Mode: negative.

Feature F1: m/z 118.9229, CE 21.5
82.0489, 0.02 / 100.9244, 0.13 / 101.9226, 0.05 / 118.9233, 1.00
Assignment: Likely inorganic or metal-containing ion. A better scan would help confirm this. Confidence 0.78. The spectrum may be mixed. Eluted at 769 s.

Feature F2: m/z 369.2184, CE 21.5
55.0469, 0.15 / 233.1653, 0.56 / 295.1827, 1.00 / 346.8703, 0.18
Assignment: Ion formula probably C22H29N2O3-. Eluted at 764 s.

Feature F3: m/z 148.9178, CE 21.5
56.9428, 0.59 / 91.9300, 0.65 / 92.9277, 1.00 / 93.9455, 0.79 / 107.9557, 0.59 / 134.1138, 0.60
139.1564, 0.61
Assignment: Likely inorganic or metal-containing ion. Confidence 0.65. Eluted at 770 s.

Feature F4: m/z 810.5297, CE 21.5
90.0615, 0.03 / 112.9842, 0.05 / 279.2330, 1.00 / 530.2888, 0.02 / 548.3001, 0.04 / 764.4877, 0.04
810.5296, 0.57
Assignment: Likely the lipid PS 38:4 (C44H78NO10P, [M-H]-). Confidence 0.86. Eluted at 764 s.
Peak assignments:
m/z 279.2330 C18H31O2-
m/z 548.3001 C26H47NO9P-
m/z 810.5296 C44H77NO10P- precursor

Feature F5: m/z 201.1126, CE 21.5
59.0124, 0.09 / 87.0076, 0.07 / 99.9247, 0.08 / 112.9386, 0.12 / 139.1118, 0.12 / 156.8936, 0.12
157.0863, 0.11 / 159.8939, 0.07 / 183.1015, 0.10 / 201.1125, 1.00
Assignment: Likely formula C10H18O4 ([M-H]-, ion C10H17O4-). The spectrum may be mixed. Eluted at 770 s.

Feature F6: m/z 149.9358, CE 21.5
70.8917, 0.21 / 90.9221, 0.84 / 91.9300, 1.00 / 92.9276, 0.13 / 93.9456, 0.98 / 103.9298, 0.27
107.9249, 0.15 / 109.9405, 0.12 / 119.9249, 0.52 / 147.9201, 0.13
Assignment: Likely inorganic or metal-containing ion. Confidence 0.80. Eluted at 771 s.

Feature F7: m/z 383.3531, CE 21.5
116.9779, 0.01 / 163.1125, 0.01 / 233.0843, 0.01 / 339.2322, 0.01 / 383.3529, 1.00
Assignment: Ion formula C24H47O3-; adduct and structure open. A better scan would help confirm this. The spectrum may be mixed. Eluted at 767 s.

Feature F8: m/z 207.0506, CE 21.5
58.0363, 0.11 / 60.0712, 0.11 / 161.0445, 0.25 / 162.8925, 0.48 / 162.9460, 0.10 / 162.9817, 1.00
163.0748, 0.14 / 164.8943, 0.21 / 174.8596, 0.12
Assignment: Likely inorganic or metal-containing ion. Confidence 0.80. The spectrum may be mixed. Eluted at 770 s.

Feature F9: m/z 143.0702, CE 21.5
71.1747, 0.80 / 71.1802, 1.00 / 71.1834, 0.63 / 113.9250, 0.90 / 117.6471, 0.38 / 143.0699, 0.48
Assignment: Likely inorganic or metal-containing ion. A better scan would help confirm this. Confidence 0.78. The spectrum may be mixed. Eluted at 761 s.

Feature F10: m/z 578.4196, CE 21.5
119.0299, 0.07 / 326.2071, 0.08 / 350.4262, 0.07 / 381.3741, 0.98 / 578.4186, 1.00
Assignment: Tentatively the lipid LPE 25:0 (C30H62NO7P, [M-H]-). Confidence 0.60. Eluted at 762 s.
Peak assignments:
m/z 381.3741 C25H49O2- (loss of C5H12NO5P)
m/z 578.4186 C30H61NO7P- precursor

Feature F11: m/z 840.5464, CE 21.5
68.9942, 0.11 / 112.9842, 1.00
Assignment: Ion formula probably C43H77F3NO11-. Another ion of the same compound would help confirm this. Eluted at 765 s.

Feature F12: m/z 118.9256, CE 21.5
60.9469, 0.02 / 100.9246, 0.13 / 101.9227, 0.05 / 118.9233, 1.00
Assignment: Likely inorganic or metal-containing ion. A better scan would help confirm this. Confidence 0.78. The spectrum may be mixed. Eluted at 770 s.

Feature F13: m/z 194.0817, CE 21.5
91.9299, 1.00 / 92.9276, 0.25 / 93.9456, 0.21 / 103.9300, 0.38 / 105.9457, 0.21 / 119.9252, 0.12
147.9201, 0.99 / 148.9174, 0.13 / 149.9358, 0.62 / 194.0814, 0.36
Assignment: Likely inorganic or metal-containing ion. Confidence 0.80. The spectrum may be mixed. Eluted at 769 s.

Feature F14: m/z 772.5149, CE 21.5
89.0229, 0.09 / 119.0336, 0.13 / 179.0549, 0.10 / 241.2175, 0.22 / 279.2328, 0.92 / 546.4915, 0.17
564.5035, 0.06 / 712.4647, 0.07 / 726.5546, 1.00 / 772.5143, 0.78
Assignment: Ion formula C41H75NO10P-; adduct and structure open. A better scan would help confirm this. Eluted at 757 s.

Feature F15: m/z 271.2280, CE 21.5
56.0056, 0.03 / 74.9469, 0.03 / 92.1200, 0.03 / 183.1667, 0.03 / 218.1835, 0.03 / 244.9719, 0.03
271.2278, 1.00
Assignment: Ion formula probably C16H31O3-. Eluted at 759 s.

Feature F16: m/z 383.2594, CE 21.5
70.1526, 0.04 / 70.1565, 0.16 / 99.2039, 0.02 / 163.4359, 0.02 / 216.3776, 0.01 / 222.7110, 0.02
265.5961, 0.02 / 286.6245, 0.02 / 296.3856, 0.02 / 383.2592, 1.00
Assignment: Ion formula probably C25H35O3-. A better scan would help confirm this. Eluted at 763 s.

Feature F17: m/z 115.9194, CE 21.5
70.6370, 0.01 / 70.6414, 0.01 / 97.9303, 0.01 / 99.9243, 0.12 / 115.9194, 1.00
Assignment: Likely inorganic or metal-containing ion. A better scan would help confirm this. Confidence 0.78. Eluted at 769 s.

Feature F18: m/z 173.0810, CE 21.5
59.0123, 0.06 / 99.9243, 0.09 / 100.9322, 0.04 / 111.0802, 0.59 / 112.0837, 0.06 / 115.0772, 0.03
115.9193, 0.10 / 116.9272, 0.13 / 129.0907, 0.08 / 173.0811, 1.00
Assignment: Likely inorganic or metal-containing ion. A better scan would help confirm this. Confidence 0.78. Eluted at 768 s.

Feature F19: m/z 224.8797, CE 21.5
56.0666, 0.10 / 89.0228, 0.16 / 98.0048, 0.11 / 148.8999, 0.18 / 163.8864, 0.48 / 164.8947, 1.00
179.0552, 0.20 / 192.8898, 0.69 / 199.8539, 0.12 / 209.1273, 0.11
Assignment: Likely inorganic or metal-containing ion. Confidence 0.80. The spectrum may be mixed. Eluted at 762 s.

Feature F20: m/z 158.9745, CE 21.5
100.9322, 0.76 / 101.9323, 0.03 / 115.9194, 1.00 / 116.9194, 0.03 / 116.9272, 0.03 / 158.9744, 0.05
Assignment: Likely inorganic or metal-containing ion. Confidence 0.80. Eluted at 771 s.

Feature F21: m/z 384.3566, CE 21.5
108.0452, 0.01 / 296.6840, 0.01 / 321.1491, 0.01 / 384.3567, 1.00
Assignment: Ion formula probably C24H47O3-. The selected precursor is its M+1 isotope peak. Eluted at 768 s.

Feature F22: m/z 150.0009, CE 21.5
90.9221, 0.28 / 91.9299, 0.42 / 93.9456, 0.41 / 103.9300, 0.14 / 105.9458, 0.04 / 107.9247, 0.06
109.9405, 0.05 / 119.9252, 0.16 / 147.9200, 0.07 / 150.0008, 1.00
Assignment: Likely inorganic or metal-containing ion. Confidence 0.80. The spectrum may be mixed. Eluted at 769 s.

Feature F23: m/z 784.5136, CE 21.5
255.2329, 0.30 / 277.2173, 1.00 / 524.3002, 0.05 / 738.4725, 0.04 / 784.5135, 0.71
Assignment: Likely the lipid PS 36:3 (C42H76NO10P, [M-H]-). Confidence 0.85. Eluted at 767 s.
Peak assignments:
m/z 255.2329 C16H31O2-
m/z 277.2173 C18H29O2-
m/z 524.3002 C24H47NO9P-
m/z 784.5135 C42H75NO10P- precursor

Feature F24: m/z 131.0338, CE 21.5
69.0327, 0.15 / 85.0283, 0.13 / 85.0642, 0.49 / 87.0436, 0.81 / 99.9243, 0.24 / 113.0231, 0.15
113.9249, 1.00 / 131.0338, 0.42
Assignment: Neutral losses: CO2 to 87.0436. Formula: undetermined. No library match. The spectrum may be mixed. Eluted at 768 s.

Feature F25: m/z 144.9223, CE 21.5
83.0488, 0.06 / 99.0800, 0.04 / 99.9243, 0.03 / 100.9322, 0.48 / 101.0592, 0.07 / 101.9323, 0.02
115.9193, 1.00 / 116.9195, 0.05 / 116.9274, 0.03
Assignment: Likely inorganic or metal-containing ion. Confidence 0.80. Eluted at 771 s.

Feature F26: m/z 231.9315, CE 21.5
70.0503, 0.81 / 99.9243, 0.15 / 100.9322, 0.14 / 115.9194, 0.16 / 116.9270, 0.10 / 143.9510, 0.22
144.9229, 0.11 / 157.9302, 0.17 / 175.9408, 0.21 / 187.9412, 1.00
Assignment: Likely inorganic or metal-containing ion. Confidence 0.80. The spectrum may be mixed. Eluted at 769 s.

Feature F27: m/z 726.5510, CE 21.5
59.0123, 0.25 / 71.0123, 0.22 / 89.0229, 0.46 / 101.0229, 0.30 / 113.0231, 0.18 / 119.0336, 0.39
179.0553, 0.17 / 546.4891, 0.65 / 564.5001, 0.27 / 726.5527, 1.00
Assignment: Ion formula probably C41H76NO9-. Eluted at 765 s.

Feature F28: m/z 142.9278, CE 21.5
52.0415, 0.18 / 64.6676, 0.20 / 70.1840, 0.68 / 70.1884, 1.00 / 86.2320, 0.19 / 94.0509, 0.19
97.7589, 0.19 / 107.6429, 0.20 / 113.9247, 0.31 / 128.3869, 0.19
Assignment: Likely inorganic or metal-containing ion. A better scan would help confirm this. Confidence 0.78. The spectrum may be mixed. Eluted at 757 s.

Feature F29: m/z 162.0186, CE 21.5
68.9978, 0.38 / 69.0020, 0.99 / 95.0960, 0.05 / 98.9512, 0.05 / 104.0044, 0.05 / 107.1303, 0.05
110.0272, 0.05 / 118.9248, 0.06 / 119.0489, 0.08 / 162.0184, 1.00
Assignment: Likely inorganic or metal-containing ion. A better scan would help confirm this. Confidence 0.78. Eluted at 762 s.

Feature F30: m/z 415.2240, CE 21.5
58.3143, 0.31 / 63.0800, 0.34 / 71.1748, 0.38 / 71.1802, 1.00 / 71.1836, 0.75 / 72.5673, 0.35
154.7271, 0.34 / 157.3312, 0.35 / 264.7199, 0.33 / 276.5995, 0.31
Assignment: Ion formula probably C23H31N2O5-. Some main peaks are unassigned, so the spectrum may be mixed. Eluted at 765 s.

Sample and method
Sample origin: Solanum lycopersicum
Mass spectrometer: Thermo Q Exactive Plus Orbitrap
Preparation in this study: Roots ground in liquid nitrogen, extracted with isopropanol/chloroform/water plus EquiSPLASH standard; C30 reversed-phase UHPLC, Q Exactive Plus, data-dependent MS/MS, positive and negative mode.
Material: roots
Strain: Moneymaker
Method: C30 reversed phase, negative mode
Extract: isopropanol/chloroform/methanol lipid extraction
Treatment: control (no waterlogging)
Dataset: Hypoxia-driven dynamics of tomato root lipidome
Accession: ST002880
